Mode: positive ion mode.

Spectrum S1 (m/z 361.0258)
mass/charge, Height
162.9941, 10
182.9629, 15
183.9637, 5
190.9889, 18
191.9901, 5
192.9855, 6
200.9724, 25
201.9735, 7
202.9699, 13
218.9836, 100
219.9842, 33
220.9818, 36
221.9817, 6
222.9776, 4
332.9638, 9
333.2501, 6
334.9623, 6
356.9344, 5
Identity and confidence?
Reads as inorganic or metal-containing ion. Estimated probability 0.80. Observed at 12 s.

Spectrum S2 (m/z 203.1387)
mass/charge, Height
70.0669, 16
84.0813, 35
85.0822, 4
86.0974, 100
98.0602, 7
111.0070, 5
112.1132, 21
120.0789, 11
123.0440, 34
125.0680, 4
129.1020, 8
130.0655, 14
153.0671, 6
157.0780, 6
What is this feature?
Tentative composition C9H19N2O3+. Likely class: Carboxylic acids and derivatives. Estimated probability 0.53. Observed at 25 s.
Peak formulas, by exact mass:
- m/z 84.0813 C5H10N+
- m/z 86.0974 C5H12N+
- m/z 98.0602 C5H8NO+
- m/z 111.0070 C5H3O3+

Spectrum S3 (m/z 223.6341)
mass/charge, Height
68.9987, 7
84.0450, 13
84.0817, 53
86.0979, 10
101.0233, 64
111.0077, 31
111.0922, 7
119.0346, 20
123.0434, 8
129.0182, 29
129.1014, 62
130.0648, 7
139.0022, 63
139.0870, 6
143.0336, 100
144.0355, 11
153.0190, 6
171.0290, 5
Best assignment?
Unknown. Observed at 25 s.

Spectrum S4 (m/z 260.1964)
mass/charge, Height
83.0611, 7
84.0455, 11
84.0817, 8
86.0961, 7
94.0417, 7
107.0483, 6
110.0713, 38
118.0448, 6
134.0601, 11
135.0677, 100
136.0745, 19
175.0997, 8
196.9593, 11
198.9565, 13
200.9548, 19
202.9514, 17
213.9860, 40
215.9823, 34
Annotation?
Small ions: 86.0961 C5H12N+, 84.0817 C5H10N+, 83.0611 C4H7N2+. Observed at 35 s.

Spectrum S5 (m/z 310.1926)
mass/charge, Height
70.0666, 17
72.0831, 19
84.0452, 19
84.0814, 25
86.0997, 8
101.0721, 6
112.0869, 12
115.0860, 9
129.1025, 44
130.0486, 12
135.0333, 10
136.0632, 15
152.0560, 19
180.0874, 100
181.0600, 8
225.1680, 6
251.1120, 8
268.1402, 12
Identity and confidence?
Small ions: 115.0860 C5H11N2O+, 84.0814 C5H10N+, 84.0452 C4H6NO+. Often a marker: 84.0814 (lysine or pipecolate immonium), 84.0452 (glutamate or glutamine fragment); isomers are possible. Observed at 42 s.

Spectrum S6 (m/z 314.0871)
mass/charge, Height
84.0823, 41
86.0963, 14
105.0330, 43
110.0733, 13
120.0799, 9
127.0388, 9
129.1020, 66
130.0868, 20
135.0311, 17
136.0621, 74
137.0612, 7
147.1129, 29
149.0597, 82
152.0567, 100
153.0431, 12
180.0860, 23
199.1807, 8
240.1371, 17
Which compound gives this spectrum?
Small ions: 130.0868 C6H12NO2+, 86.0963 C5H12N+. Observed at 43 s.

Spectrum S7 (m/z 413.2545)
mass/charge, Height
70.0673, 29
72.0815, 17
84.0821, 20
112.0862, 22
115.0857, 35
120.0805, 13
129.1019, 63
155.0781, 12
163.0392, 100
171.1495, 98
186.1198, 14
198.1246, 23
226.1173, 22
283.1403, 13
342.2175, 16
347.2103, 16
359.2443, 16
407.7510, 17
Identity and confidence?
Small ions: 115.0857 C5H11N2O+, 112.0862 C5H10N3+, 72.0815 C4H10N+. Ranked ion formulas (unconfirmed): C23H33N4O3+ 0.09. Observed at 44 s.

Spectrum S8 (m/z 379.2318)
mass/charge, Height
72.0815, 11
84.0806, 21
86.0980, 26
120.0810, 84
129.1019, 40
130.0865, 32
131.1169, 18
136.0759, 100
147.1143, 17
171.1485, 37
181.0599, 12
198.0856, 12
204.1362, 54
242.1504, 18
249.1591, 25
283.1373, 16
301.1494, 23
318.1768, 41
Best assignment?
Small ions: 84.0806 C5H10N+, 72.0815 C4H10N+. Often a marker: 84.0806 (lysine or pipecolate immonium); isomers are possible. Observed at 45 s.

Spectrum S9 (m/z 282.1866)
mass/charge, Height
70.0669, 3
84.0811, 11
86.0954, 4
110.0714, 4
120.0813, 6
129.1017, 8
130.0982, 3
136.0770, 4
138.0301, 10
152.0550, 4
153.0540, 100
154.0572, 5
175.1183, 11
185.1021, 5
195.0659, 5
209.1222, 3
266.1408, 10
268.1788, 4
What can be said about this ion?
Small ions: 84.0811 C5H10N+. Observed at 46 s.

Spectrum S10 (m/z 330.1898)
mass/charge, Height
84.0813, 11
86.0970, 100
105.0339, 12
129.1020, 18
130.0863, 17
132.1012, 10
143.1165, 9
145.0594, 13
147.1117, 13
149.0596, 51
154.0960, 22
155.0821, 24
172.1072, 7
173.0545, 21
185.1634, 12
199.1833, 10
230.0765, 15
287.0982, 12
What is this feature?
Small ions: 147.1117 C6H15N2O2+, 86.0970 C5H12N+, 84.0813 C5H10N+. Often a marker: 86.0970 (leucine or isoleucine immonium); isomers are possible. Observed at 51 s.

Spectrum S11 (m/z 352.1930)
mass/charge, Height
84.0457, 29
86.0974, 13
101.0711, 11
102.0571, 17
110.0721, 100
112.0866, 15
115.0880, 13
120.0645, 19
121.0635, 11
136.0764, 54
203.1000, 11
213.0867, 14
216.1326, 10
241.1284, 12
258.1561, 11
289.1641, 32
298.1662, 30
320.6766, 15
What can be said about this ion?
Small ions: 120.0645 C4H10NO3+, 112.0866 C5H10N3+, 101.0711 C4H9N2O+, 86.0974 C5H12N+. Observed at 67 s.

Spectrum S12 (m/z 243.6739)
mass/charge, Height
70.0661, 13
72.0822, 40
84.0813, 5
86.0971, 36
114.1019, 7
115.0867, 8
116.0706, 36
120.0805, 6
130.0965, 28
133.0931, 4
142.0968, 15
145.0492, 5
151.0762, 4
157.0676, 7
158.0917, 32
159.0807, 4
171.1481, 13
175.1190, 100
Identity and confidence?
No annotation. Observed at 67 s.

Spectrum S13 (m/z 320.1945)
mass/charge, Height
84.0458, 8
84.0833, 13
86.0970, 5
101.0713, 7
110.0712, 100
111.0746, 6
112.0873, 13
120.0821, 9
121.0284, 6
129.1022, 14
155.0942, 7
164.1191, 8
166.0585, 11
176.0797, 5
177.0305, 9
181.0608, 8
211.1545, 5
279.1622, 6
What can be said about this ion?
Small ions: 101.0713 C4H9N2O+, 86.0970 C5H12N+. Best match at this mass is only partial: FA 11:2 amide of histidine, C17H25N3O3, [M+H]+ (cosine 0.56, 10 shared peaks). Observed at 75 s.

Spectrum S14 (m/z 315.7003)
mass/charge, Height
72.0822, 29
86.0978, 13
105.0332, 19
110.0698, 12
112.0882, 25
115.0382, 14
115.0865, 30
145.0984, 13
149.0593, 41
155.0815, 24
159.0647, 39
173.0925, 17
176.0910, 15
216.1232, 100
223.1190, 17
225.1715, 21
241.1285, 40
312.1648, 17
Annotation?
Small ions: 115.0865 C5H11N2O+. Observed at 86 s.

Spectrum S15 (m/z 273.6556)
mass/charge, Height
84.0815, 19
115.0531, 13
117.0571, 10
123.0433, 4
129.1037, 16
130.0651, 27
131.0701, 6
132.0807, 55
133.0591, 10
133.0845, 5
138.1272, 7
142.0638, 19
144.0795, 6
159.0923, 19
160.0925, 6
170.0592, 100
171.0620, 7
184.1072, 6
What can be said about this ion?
Unassigned. Observed at 117 s.

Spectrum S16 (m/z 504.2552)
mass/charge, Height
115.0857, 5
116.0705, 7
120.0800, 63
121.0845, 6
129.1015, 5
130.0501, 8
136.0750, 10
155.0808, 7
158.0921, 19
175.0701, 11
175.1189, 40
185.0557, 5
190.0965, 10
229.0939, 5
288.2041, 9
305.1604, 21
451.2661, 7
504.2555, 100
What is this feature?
Ion C23H34N7O6+, likely [M+H]+ of C23H33N7O6; structure open. Estimated probability 0.88. Observed at 140 s.
Candidates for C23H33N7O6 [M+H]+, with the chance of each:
- CC(NC(=O)C1CCC(=O)N1)C(=O)NC(Cc1ccccc1)C(=O)NC(CCCNC(=N)N)C(=O)O (in silico) 22%
- not listed 78%
Peak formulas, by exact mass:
- m/z 115.0857 C5H11N2O+
- m/z 116.0705 C5H10NO2+
- m/z 130.0501 C5H8NO3+
- m/z 155.0808 C7H11N2O2+
- m/z 158.0921 C6H12N3O2+
- m/z 175.1189 C6H15N4O2+
- m/z 185.0557 C7H9N2O4+
- m/z 190.0965 C10H12N3O+
- m/z 229.0939 C8H13N4O4+
- m/z 305.1604 C15H21N4O3+
- m/z 504.2555 C23H34N7O6+ (precursor)

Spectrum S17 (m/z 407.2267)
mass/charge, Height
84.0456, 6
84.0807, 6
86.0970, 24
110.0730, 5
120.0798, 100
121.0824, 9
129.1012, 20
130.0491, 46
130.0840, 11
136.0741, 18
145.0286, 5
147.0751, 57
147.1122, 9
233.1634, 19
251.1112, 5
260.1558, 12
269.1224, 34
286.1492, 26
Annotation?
Tentatively Phe-Leu-Gln, CC(C)CC(NC(=O)C(N)Cc1ccccc1)C(=O)NC(CCC(N)=O)C(=O)O or a related isomer (C20H30N4O5, [M+H]+). Likely class: Polypeptides. Estimated probability 0.52. Observed at 145 s.
Candidates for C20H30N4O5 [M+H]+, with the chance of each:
- Phe-Leu-Gln, CC(C)CC(NC(=O)C(N)Cc1ccccc1)C(=O)NC(CCC(N)=O)C(=O)O 41%
- Phe-Ile-Gln, CCC(C)C(NC(=O)C(N)Cc1ccccc1)C(=O)NC(CCC(N)=O)C(=O)O 8%
- not listed 51%
Peak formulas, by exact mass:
- m/z 84.0807 C5H10N+
- m/z 86.0970 C5H12N+
- m/z 130.0491 C5H8NO3+
- m/z 145.0286 C9H5O2+
- m/z 147.1122 C6H15N2O2+
- m/z 233.1634 C14H21N2O+

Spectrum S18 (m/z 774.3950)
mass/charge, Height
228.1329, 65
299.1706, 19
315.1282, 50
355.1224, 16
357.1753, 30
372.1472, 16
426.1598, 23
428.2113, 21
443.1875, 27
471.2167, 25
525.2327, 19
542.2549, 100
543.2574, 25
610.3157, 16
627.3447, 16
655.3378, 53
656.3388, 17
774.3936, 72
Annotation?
Ion C32H56N9O13+, likely [M+H]+ of C32H55N9O13; structure open. Estimated probability 0.74. Observed at 146 s.

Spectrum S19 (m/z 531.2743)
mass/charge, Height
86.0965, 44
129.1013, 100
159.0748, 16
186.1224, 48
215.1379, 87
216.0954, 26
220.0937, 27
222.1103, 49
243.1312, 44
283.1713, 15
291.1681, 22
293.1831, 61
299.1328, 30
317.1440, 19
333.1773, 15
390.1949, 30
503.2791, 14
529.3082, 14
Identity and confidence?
Mass differences fit CO to 503.2791. Small ions: 86.0965 C5H12N+. Often a marker: 86.0965 (leucine or isoleucine immonium); isomers are possible. Observed at 150 s.

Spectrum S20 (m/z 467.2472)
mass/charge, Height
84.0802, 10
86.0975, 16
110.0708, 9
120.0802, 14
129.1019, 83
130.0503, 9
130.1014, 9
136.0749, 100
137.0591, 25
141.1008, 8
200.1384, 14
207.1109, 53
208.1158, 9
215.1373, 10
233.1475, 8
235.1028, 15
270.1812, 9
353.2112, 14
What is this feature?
Tentative composition C22H35N4O7+. A better scan would help confirm this. Estimated probability 0.56. Observed at 150 s.
Peak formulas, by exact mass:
- m/z 84.0802 C5H10N+
- m/z 86.0975 C5H12N+
- m/z 110.0708 C5H8N3+
- m/z 130.0503 C5H8NO3+
- m/z 137.0591 C8H9O2+
- m/z 200.1384 C9H18N3O2+
- m/z 235.1028 C7H15N4O5+
- m/z 270.1812 C13H24N3O3+
- m/z 353.2112 C21H27N3O2+•

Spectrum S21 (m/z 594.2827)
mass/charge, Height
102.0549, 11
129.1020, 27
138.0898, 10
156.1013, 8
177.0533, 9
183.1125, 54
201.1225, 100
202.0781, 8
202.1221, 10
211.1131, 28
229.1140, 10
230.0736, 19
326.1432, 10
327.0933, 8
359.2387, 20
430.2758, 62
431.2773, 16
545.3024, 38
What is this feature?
Small ions: 102.0549 C4H8NO2+. Observed at 151 s.

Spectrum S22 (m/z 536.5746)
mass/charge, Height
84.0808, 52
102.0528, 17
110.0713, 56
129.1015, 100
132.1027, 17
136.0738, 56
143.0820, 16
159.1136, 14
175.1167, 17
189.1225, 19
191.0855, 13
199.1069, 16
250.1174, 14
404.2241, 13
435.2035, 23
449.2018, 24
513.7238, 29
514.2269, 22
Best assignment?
Small ions: 132.1027 C6H14NO2+, 84.0808 C5H10N+. Often a marker: 84.0808 (lysine or pipecolate immonium); isomers are possible. Observed at 152 s.

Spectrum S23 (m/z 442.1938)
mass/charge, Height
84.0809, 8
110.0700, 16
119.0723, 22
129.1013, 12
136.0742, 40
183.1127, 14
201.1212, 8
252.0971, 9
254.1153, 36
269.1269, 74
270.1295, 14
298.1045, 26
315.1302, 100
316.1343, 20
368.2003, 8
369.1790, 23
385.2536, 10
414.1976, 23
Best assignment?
Ion C23H28N3O6+, likely [M+H]+ of C23H27N3O6; structure open. Observed at 153 s.

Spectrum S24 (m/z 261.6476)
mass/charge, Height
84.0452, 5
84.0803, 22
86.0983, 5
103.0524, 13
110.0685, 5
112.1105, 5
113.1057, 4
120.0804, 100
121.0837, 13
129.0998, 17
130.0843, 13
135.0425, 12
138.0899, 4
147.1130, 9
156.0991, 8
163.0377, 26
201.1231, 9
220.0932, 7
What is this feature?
Unknown. Observed at 157 s.

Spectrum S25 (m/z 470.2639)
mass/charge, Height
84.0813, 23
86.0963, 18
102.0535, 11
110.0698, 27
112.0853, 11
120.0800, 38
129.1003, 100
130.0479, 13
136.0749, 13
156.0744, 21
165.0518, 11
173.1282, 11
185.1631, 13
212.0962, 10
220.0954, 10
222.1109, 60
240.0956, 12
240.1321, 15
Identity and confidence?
Small ions: 86.0963 C5H12N+, 84.0813 C5H10N+. Often a marker: 86.0963 (leucine or isoleucine immonium), 84.0813 (lysine or pipecolate immonium); isomers are possible. Observed at 158 s.

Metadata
Organism or sample type: Solanum tuberosum
Acquired on: maXis
Preparation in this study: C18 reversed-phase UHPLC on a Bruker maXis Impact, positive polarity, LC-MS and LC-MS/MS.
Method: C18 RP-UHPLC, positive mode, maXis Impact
Dataset: Food potato 2018
